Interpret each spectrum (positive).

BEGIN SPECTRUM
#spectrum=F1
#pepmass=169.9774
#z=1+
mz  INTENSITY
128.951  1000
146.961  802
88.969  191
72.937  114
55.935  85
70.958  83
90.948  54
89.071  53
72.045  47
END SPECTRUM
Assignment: Likely inorganic or metal-containing ion. Estimated probability 0.80. Eluted at 461 s.

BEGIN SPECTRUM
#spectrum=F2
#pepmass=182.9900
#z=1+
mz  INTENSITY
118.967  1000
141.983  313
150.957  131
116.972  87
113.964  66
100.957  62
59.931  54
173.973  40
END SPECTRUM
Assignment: Likely inorganic or metal-containing ion. Estimated probability 0.80. Eluted at 463 s.

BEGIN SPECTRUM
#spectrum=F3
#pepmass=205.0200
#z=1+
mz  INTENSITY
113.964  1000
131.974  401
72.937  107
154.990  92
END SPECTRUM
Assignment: Likely inorganic or metal-containing ion. Estimated probability 0.80. Eluted at 464 s.

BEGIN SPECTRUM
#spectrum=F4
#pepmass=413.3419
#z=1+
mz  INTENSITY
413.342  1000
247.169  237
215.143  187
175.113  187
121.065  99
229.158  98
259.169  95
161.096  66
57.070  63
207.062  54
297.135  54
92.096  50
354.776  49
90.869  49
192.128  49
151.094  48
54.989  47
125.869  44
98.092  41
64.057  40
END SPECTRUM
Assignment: Best ion formula, uncertain: C28H45O2+. A better scan would help confirm this. Estimated probability 0.69. Eluted at 466 s.
Structure candidates for C28H44O2 [M+H]+, most likely first: (4-hexylcyclohexyl) 4-(4-propylcyclohexyl)benzoate, CCCCCCC1CCC(OC(=O)c2ccc(C3CCC(CCC)CC3)cc2)CC1, p=16%; CCCCCCCCCCC1Cc2cc(O)ccc2C2CCC3(C)C(O)CCC3C12, p=8%; C=C(CCC(C)C1CCC2C3=C(CCC21C)C1(C)CCC(O)CC1C(=C)O3)C(C)C, p=3%; none of these, p=73%
Annotated peaks: 413.342: C28H45O2+ (precursor); 259.169: C17H23O2+; 247.169: C16H23O2+; 229.158: C16H21O+; 215.143: C15H19O+; 161.096: C11H13O+; 121.065: C8H9O+; 57.070: C4H9+

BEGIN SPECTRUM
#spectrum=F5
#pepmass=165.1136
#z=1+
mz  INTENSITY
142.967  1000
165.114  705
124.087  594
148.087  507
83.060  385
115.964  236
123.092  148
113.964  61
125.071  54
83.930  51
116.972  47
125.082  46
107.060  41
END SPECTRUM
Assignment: Best ion formula, uncertain: C8H13N4+. Estimated probability 0.80. Eluted at 467 s.
Annotated peaks: 165.114: C8H13N4+ (precursor); 148.087: C8H10N3+ (loss of NH3); 125.082: C5H9N4+ (loss of C3H4); 124.087: C6H10N3+ (loss of C2H3N); 123.092: C7H11N2+ (loss of CH2N2); 107.060: C6H7N2+ (loss of C2H6N2); 83.060: C4H7N2+ (loss of C4H6N2)

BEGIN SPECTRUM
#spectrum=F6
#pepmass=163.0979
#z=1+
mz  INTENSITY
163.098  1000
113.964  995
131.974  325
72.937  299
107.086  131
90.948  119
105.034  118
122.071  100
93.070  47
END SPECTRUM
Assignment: Best ion formula, uncertain: C8H11N4+. This spectrum alone may not be enough to confirm it. Some main peaks are unassigned, so the spectrum may be mixed. Eluted at 468 s.

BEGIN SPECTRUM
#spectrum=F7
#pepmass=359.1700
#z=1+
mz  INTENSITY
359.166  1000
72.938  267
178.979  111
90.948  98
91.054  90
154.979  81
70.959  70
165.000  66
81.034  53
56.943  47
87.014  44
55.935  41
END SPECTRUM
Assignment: Reads as iron adduct ion (FeC17H35O2S+). A better scan would help confirm this. Estimated probability 0.75. Eluted at 468 s.

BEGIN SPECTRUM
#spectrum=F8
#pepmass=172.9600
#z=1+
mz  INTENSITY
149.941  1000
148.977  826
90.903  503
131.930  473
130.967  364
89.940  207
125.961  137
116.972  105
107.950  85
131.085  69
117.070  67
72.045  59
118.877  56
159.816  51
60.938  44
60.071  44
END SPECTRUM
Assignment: Likely inorganic or metal-containing ion. Estimated probability 0.80. Eluted at 469 s.

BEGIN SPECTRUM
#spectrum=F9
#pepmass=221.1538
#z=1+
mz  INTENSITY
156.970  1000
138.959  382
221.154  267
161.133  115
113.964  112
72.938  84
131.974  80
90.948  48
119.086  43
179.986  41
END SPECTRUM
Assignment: Best ion formula, uncertain: C14H21O2+. Some main peaks are unassigned, so the spectrum may be mixed. Eluted at 469 s.

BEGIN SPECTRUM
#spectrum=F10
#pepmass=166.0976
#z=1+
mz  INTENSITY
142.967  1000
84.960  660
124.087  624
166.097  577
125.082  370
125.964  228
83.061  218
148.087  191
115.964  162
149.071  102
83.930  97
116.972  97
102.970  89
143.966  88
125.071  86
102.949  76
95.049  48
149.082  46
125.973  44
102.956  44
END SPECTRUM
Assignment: C8H12N3O+; most likely C8H11N3O as [M+H]+. No structure assigned. Eluted at 470 s.

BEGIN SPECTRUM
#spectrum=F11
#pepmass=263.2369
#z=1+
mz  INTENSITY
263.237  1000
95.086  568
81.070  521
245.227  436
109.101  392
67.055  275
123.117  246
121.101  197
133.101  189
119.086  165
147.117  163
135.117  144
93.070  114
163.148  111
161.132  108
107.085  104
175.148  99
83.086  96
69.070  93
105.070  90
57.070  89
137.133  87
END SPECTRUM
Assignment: The ion is C18H31O+. Likely class: Fatty Acyls. Estimated probability 1.00. Eluted at 471 s.
Annotated peaks: 263.237: C18H31O+ (precursor); 245.227: C18H29+ (loss of H2O); 175.148: C13H19+ (loss of C5H12O); 163.148: C12H19+; 161.132: C12H17+; 147.117: C11H15+; 137.133: C10H17+; 135.117: C10H15+; 133.101: C10H13+; 123.117: C9H15+; 121.101: C9H13+; 119.086: C9H11+; 109.101: C8H13+; 107.085: C8H11+; 105.070: C8H9+; 95.086: C7H11+; 93.070: C7H9+; 83.086: C6H11+; 81.070: C6H9+; 69.070: C5H9+; 67.055: C5H7+; 57.070: C4H9+

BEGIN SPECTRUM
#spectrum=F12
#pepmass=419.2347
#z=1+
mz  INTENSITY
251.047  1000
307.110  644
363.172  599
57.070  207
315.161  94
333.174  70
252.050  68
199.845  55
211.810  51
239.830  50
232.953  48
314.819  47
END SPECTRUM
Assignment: Tentatively CC(C)(C)c1ccc(OP(=O)(O)Oc2ccccc2C(C)(C)C)c(C(C)(C)C)c1 or a related isomer (C24H35O4P, [M+H]+). Likely class: Organic phosphoric acids and derivatives. Estimated probability 0.50. Eluted at 473 s.
Structure candidates for C24H35O4P [M+H]+, most likely first: CC(C)(C)c1ccc(OP(=O)(O)Oc2ccccc2C(C)(C)C)c(C(C)(C)C)c1, p=22%; CC(C)(C)c1ccc(OP(=O)(O)Oc2ccc(C(C)(C)C)cc2C(C)(C)C)cc1 (in silico), p=5%; none of these, p=73%
Annotated peaks: 363.172: C20H28O4P+ (loss of C4H8); 307.110: C16H20O4P+; 251.047: C12H12O4P+; 57.070: C4H9+

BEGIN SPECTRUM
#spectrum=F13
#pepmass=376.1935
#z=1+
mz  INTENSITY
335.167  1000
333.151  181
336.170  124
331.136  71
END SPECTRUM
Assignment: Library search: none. Candidate ion formulas, none certain: C21H30NO3S+, score 0.18. Eluted at 473 s.

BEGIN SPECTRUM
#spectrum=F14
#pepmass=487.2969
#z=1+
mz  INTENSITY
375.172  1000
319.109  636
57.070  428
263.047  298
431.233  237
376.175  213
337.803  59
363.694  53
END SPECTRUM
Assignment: [M+H]+ of C29H43O4P; best candidate, uncertain: CC(C)(C)c1cc2c(c(C(C)(C)C)c1)OP(=O)(O)Oc1c(cc(C(C)(C)C)cc1C(C)(C)C)C2. Likely class: Organic phosphoric acids and derivatives. Estimated probability 0.52. Eluted at 473 s.
Structure candidates for C29H43O4P [M+H]+, most likely first: CC(C)(C)c1cc2c(c(C(C)(C)C)c1)OP(=O)(O)Oc1c(cc(C(C)(C)C)cc1C(C)(C)C)C2, p=52%; CC(C)(C)c1ccc2c(C(C)(C)C)c1Cc1c(C(C)(C)C)ccc(c1C(C)(C)C)OP(=O)(O)O2, p=4%; COP1(=O)Oc2c(cc(C(C)(C)C)cc2C(C)(C)C)-c2cc(C(C)(C)C)cc(C(C)(C)C)c2O1, p=4%; CC(C)(C)c1cc2c(c(C(C)(C)C)c1)Cc1c(cc(C(C)(C)C)cc1C(C)(C)C)OP(=O)(O)O2, p=4%; none of these, p=36%
Annotated peaks: 431.233: C25H36O4P+ (loss of C4H8); 375.172: C21H28O4P+; 319.109: C17H20O4P+; 263.047: C13H12O4P+; 57.070: C4H9+

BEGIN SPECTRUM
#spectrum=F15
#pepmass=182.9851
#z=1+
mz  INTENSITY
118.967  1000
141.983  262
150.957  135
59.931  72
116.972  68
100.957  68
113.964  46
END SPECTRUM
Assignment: Likely inorganic or metal-containing ion. Estimated probability 0.80. Eluted at 474 s.

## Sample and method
Organism: Rattus norvegicus
Instrument: Q Exactive
Preparation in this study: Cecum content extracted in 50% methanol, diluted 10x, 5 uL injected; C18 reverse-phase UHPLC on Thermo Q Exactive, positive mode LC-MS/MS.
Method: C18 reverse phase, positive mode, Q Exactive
Setting: site MI
Extract: 50% MeOH
Material: cecum
Title: CMI - SEED - Cecum Metabolomics
Tags: rat, cecum, SEED, CMI
Accession: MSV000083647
